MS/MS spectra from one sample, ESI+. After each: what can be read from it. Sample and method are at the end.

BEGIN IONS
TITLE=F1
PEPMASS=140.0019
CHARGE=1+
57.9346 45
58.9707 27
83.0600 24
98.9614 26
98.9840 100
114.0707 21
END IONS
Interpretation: Likely inorganic or metal-containing ion. This scan alone may not settle the call. RT 540 s. Energy setting: 35.

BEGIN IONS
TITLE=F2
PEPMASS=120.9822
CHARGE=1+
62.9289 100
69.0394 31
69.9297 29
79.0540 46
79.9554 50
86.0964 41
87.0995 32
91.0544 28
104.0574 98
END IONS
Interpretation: Likely inorganic or metal-containing ion. This scan alone may not settle the call. RT 540 s. Energy setting: 35.

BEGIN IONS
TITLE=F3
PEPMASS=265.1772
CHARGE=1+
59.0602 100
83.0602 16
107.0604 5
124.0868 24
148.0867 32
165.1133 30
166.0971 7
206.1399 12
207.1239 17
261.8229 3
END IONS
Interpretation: Tentative composition C12H21N6O+. Another ion of the same compound would help confirm this. RT 541 s. Energy setting: 35.
Peak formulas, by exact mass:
  207.1239 = C10H15N4O+ loss of C2H6N2
  206.1399 = C10H16N5+ loss of C2H5NO
  166.0971 = C8H12N3O+ loss of C4H9N3
  165.1133 = C8H13N4+
  148.0867 = C8H10N3+
  124.0868 = C6H10N3+
  107.0604 = C6H7N2+
  83.0602 = C4H7N2+
  59.0602 = C2H7N2+

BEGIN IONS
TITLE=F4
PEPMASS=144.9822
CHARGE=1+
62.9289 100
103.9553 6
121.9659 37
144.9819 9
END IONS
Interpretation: Likely inorganic or metal-containing ion. RT 542 s. Energy setting: 35.

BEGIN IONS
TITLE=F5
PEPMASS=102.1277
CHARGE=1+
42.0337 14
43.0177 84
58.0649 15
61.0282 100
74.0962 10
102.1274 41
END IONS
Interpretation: The ion is C6H16N+. Much of the strong signal is not assigned to this ion. RT 542 s. Energy setting: 35.

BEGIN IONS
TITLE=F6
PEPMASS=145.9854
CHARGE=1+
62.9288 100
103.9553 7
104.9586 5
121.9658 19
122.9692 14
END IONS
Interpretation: Likely inorganic or metal-containing ion. RT 543 s. Energy setting: 35.

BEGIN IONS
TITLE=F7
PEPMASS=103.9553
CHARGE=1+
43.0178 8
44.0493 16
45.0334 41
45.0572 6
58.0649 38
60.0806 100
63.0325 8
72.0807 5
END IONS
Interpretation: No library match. No formula scored well. RT 543 s. Energy setting: 35.

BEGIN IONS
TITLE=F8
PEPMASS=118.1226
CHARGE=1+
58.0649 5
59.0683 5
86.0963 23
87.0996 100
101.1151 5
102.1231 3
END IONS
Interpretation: Tentative composition C6H16NO+. Much of the strong signal is not assigned to this ion. RT 543 s. Energy setting: 35.

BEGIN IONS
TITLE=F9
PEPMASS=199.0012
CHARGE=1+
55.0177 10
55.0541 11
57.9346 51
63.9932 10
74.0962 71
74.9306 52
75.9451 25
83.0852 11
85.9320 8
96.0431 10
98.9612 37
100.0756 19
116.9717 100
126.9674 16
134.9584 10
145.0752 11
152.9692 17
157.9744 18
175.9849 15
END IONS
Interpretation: Likely inorganic or metal-containing ion. RT 543 s. Energy setting: 35.

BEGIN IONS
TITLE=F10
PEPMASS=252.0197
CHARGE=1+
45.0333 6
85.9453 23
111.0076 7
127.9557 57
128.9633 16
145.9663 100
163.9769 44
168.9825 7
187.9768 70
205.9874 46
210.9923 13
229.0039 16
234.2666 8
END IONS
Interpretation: Likely inorganic or metal-containing ion. RT 544 s. Energy setting: 35.

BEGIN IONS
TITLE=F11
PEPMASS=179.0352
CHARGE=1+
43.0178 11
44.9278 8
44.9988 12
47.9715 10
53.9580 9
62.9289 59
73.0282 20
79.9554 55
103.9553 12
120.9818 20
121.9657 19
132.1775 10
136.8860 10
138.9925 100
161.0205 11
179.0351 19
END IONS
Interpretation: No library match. No formula scored well. Low-mass fragments fit 73.0282 C3H5O2+, 43.0178 C2H3O+. RT 544 s. Energy setting: 35.

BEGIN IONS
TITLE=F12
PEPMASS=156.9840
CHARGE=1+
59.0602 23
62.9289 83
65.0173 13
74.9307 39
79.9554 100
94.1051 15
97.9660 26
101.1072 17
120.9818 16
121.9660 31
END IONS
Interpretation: Likely inorganic or metal-containing ion. RT 544 s. Energy setting: 35.

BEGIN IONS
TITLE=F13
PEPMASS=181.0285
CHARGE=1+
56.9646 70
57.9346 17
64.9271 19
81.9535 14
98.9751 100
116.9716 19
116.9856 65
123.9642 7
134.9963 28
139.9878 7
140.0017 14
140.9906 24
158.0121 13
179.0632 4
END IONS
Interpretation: Likely inorganic or metal-containing ion. RT 544 s. Energy setting: 35.

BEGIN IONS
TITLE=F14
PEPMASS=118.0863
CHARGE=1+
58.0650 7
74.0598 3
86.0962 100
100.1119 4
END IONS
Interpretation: The ion is C5H12NO2+. The spectrum may be mixed. RT 544 s. Energy setting: 35.

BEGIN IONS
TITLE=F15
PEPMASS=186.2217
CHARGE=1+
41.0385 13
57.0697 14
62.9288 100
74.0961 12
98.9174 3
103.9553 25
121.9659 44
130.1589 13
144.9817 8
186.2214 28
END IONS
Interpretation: The ion is C12H28N+. This scan alone may not settle the call. Much of the strong signal is not assigned to this ion. RT 545 s. Energy setting: 35.

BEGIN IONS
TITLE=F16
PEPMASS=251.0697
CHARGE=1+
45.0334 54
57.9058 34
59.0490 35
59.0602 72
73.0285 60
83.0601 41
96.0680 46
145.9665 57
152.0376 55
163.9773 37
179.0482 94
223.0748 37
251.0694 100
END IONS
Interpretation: The ion is C8H15N2O5S+. This scan alone may not settle the call. RT 545 s. Energy setting: 35.
Peak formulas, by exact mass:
  251.0694 = C8H15N2O5S+ (precursor)
  223.0748 = C7H15N2O4S+ loss of CO
  179.0482 = C5H11N2O3S+ loss of C3H4O2
  152.0376 = C4H10NO3S+ loss of C4H5NO2
  145.9665 = C4H2O4S+•
  83.0601 = C4H7N2+
  73.0285 = C3H5O2+
  59.0602 = C2H7N2+
  59.0490 = C3H7O+
  45.0334 = C2H5O+

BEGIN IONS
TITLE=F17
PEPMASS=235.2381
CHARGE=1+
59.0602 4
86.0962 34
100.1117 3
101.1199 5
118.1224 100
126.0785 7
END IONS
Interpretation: Tentative composition C12H31N2O2+. RT 545 s. Energy setting: 35.
Peak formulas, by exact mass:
  118.1224 = C6H16NO+
  86.0962 = C5H12N+

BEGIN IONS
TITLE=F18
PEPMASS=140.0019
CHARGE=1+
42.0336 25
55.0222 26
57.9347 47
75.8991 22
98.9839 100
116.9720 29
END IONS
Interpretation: Likely inorganic or metal-containing ion. RT 545 s. Energy setting: 35.

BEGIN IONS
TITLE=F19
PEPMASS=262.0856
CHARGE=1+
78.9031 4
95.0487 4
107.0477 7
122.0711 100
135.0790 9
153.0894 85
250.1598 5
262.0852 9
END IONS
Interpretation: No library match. Formula candidates: C9H16N3O4S+, score 0.88. The first would be C9H15N3O4S as [M+H]+. Assuming C9H16N3O4S+: fragment formulas: 122.0711 C6H8N3+, 95.0487 C6H7O+. RT 545 s. Energy setting: 35.

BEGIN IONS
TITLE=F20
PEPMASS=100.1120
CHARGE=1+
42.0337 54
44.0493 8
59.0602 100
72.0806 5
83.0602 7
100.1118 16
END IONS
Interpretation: C6H14N+; most likely C6H13N as [M+H]+. No structure assigned. Much of the strong signal is not assigned to this ion. RT 545 s. Energy setting: 35.

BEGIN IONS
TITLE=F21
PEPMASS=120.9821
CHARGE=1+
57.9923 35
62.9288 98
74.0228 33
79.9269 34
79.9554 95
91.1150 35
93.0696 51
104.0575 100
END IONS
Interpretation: Likely inorganic or metal-containing ion. RT 545 s. Energy setting: 35.

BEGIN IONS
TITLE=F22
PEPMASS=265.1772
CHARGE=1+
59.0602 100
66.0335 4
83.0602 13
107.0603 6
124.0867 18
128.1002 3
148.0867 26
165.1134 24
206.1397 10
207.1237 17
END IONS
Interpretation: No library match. Formula candidates: C12H21N6O+, score 0.65. The first would be C12H20N6O as [M+H]+. Assuming C12H21N6O+: peaks explained: 207.1237 C10H15N4O+, 206.1397 C10H16N5+, 165.1134 C8H13N4+, 148.0867 C8H10N3+, 124.0867 C6H10N3+, 107.0603 C6H7N2+, 83.0602 C4H7N2+, 59.0602 C2H7N2+. RT 546 s. Energy setting: 35.

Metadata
Organism or sample type: Homo sapiens
Acquired on: Thermo Orbitrap Fusion Lumos Tribrid
Study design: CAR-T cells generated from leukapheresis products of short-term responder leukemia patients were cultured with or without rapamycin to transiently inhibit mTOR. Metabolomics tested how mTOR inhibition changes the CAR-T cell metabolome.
Treatment: rapamycin (mTOR inhibitor)
Material: CAR-T cells
Health: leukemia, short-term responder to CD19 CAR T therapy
Method: HILIC positive mode
Study: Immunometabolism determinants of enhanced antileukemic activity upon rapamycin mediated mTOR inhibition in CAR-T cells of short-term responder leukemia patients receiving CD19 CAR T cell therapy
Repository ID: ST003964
